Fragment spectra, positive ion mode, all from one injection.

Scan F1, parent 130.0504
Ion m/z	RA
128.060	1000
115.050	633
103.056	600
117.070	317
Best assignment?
Tentative composition C5H8NO3+. A better scan would help confirm this. Some main peaks are unassigned, so the spectrum may be mixed. RT = 224 s Energy setting: 15.

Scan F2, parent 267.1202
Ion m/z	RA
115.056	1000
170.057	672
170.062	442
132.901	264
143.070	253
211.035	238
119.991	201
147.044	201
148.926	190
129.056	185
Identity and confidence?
Ion formula C14H19O5+; adduct and structure open. A better scan would help confirm this. Some main peaks are unassigned, so the spectrum may be mixed. RT = 225 s Energy setting: 15.

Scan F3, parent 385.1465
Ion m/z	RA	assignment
209.116	1000	C10H18NaO3+
210.117	214
133.104	191
105.071	124	C8H9+
137.098	83	C9H13O+
122.073	75
284.790	71
191.146	61
149.100	56
124.040	55
What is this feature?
Tentative composition C16H26NaO9+. RT = 227 s Energy setting: 15.

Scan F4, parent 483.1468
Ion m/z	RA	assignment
307.115	1000	C14H20NaO6+
308.118	192
289.105	50
483.148	42	precursor
What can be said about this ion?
Tentative composition C20H28NaO12+. RT = 233 s Energy setting: 15.

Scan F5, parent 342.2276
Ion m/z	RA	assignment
159.118	1000	C12H15+
117.070	573	C9H9+
199.113	254
155.086	236	C12H11+
165.071	190	C13H9+
131.086	166	C10H11+
143.085	162	C11H11+
128.062	162
227.107	157
253.123	156
What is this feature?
Tentative composition C18H32NO5+. A better scan would help confirm this. RT = 233 s Energy setting: 15.

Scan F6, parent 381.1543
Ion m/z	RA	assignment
159.118	1000	C12H15+
119.086	474	C9H11+
117.071	432	C9H9+
173.060	179	C11H9O2+
160.121	148
131.086	83	C10H11+
145.065	80	C10H9O+
141.019	72	C6H5O4+
120.090	62
115.055	51	C9H7+
Annotation?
C19H25O8+; most likely C19H24O8 as [M+H]+. No structure assigned. RT = 234 s Energy setting: 15.

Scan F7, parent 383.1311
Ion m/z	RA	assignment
207.099	1000	C10H16NaO3+
209.113	253
383.130	164	precursor
209.120	138
129.070	134	C10H9+
211.132	109
159.118	89	C12H15+
201.007	89
205.076	83
120.093	83
Best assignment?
C16H24NaO9+; most likely C16H24O9 as [M+Na]+. No structure assigned. A better scan would help confirm this. RT = 239 s Energy setting: 15.

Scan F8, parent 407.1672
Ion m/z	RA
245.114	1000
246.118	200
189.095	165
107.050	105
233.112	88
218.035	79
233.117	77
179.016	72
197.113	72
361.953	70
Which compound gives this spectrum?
Neutral losses: C6H10O5 to 245.114. Fragments with one fitting formula: 107.050 C7H7O+. No confident formula. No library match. RT = 240 s Energy setting: 15.

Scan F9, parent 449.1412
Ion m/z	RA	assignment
449.142	1000	precursor
273.109	884	C14H18NaO4+
189.055	246	C11H9O3+
274.145	235
273.075	162
275.162	116
274.119	99
174.014	96
418.782	86
155.039	67
What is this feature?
C20H26NaO10+; most likely C20H26O10 as [M+Na]+. No structure assigned. A better scan would help confirm this. RT = 243 s Energy setting: 15.

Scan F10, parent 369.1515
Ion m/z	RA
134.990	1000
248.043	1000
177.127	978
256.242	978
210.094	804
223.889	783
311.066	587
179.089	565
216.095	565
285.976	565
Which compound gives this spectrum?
Tentative composition C16H26NaO8+. A better scan would help confirm this. Some main peaks are unassigned, so the spectrum may be mixed. RT = 244 s Energy setting: 15.

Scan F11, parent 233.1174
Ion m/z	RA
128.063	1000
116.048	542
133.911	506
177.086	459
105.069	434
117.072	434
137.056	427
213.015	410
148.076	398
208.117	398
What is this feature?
Tentative composition C14H17O3+. Some main peaks are unassigned, so the spectrum may be mixed. RT = 245 s Energy setting: 15.

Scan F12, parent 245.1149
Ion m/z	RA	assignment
183.117	1000
117.070	939	C9H9+
153.070	672	C12H9+
202.079	466
129.069	426	C10H9+
168.093	382
154.075	271
155.088	246
155.082	221
107.049	221	C7H7O+
Best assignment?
Tentative composition C13H18NaO3+. This ion alone may not settle the call. RT = 249 s Energy setting: 15.

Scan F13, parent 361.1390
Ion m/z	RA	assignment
159.117	1000	C12H15+
117.070	643	C9H9+
115.055	148	C9H7+
129.070	144	C10H9+
131.087	109	C10H11+
160.120	108
183.117	95	C14H15+
167.087	76
157.102	76	C12H13+
169.103	75	C13H13+
What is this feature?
C18H21N2O6+; most likely C18H20N2O6 as [M+H]+. No structure assigned. A better scan would help confirm this. RT = 250 s Energy setting: 15.

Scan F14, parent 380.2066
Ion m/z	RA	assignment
177.128	1000	C12H17O+
117.070	845	C9H9+
159.117	689	C12H15+
145.102	207	C11H13+
191.108	195	C12H15O2+
119.087	161	C9H11+
275.128	146	C16H19O4+
380.205	140	precursor
115.055	134	C9H7+
178.130	121
Which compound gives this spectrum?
Tentative composition C20H30NO6+. RT = 252 s Energy setting: 15.

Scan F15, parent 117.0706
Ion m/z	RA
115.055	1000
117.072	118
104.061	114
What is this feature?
Tentative composition C9H9+. May be an in-source fragment. RT = 253 s Energy setting: 15.

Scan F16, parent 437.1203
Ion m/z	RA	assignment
260.096	1000
215.075	722	C6H15O8+
217.090	590
259.095	569
189.057	552
261.082	429
191.107	338	C12H15O2+
159.050	323
419.119	304
335.082	300
Which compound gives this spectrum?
C19H26KO9+; most likely C19H26O9 as [M+K]+. No structure assigned. This ion alone may not settle the call. RT = 253 s Energy setting: 15.

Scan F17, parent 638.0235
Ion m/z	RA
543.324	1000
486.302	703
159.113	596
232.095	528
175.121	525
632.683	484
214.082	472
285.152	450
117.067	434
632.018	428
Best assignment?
No confident formula. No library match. The spectrum may be mixed. RT = 255 s Energy setting: 15.

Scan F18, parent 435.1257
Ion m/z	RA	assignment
435.126	1000	precursor
259.094	708	C13H16NaO4+
260.098	96
261.080	70	C7H17O10+
355.115	64	C18H20NaO6+
417.116	51	C19H22NaO9+
337.103	45
325.102	33
What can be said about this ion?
C19H24NaO10+; most likely C19H24O10 as [M+Na]+. No structure assigned. A better scan would help confirm this. RT = 255 s Energy setting: 15.

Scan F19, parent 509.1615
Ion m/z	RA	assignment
333.131	1000	C16H22NaO6+
334.134	178
317.070	63	C9H17O12+
117.070	43	C9H9+
Annotation?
Tentative composition C22H30NaO12+. RT = 260 s Energy setting: 15.

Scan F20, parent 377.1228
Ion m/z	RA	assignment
191.107	1000	C12H15O2+
117.070	921	C9H9+
145.102	735	C11H13+
173.097	600	C12H13O+
192.111	171
115.055	147	C9H7+
146.103	135
119.086	122	C9H11+
219.100	96	C13H15O3+
331.117	82	C18H19O6+
Best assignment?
Tentative composition C19H21O8+. This ion alone may not settle the call. RT = 261 s Energy setting: 15.

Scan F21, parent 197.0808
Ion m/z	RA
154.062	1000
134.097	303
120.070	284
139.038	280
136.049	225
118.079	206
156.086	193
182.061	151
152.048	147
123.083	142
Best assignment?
Ion formula C10H13O4+; adduct and structure open. Some main peaks are unassigned, so the spectrum may be mixed. RT = 262 s Energy setting: 15.

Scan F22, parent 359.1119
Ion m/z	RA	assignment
117.071	1000	C9H9+
159.119	611
229.052	475
257.047	473	C14H9O5+
317.073	255
173.097	241	C12H13O+
206.116	232
115.054	216	C9H7+
145.102	208	C11H13+
131.089	199
Which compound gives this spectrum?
Tentative composition C19H19O7+. RT = 265 s Energy setting: 15.

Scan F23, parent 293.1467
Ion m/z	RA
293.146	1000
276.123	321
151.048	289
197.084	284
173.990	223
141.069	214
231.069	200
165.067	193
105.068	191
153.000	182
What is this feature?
Ion formula C13H22N2NaO4+; adduct and structure open. A better scan would help confirm this. RT = 268 s Energy setting: 15.

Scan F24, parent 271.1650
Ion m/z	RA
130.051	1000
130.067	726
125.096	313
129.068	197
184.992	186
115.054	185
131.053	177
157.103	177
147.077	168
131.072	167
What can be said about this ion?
Tentative composition C13H23N2O4+. RT = 268 s Energy setting: 15.

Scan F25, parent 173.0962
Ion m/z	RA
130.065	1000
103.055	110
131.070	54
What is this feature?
Ion formula C12H13O+; adduct and structure open. This ion alone may not settle the call. Some main peaks are unassigned, so the spectrum may be mixed. RT = 269 s Energy setting: 15.

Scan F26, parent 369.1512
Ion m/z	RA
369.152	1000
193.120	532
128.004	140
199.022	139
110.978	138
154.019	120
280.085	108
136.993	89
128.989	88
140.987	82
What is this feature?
Tentative composition C16H26NaO8+. A better scan would help confirm this. RT = 272 s Energy setting: 15.

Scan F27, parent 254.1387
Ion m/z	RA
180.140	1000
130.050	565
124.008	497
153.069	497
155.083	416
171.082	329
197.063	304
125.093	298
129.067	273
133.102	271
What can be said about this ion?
Ion formula C13H20NO4+; adduct and structure open. This ion alone may not settle the call. Some main peaks are unassigned, so the spectrum may be mixed. RT = 273 s Energy setting: 15.

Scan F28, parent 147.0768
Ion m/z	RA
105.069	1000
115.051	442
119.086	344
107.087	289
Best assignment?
Tentative composition C5H11N2O3+. A better scan would help confirm this. Some main peaks are unassigned, so the spectrum may be mixed. RT = 274 s Energy setting: 15.

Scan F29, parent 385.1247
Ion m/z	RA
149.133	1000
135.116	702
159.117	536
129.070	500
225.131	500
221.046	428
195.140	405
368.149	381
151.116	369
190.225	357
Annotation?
Fragments with one fitting formula: 149.133 C11H17+. No confident formula. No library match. RT = 278 s Energy setting: 15.

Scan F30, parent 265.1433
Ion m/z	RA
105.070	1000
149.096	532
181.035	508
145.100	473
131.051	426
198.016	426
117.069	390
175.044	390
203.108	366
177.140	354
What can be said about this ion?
Ion formula C15H21O4+; adduct and structure open. Some main peaks are unassigned, so the spectrum may be mixed. RT = 278 s Energy setting: 15.

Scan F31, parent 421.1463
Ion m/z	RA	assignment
245.114	1000	C13H18NaO3+
246.118	165
421.145	116	precursor
Identity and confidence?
C19H26NaO9+; most likely C19H26O9 as [M+Na]+. No structure assigned. RT = 282 s Energy setting: 15.

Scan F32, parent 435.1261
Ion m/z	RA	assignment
259.094	1000	C13H16NaO4+
260.097	125
Annotation?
C19H24NaO10+; most likely C19H24O10 as [M+Na]+. No structure assigned. This ion alone may not settle the call. RT = 288 s Energy setting: 15.

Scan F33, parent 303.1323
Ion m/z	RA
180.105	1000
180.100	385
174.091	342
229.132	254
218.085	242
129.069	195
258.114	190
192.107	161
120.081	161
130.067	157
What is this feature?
Tentative composition C14H20N2NaO4+. This ion alone may not settle the call. RT = 289 s Energy setting: 15.

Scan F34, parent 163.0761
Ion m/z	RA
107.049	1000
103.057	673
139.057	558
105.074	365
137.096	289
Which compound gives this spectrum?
Tentative composition C10H11O2+. RT = 290 s Energy setting: 15.

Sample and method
Acquired on: Waters SYNAPT G2-S
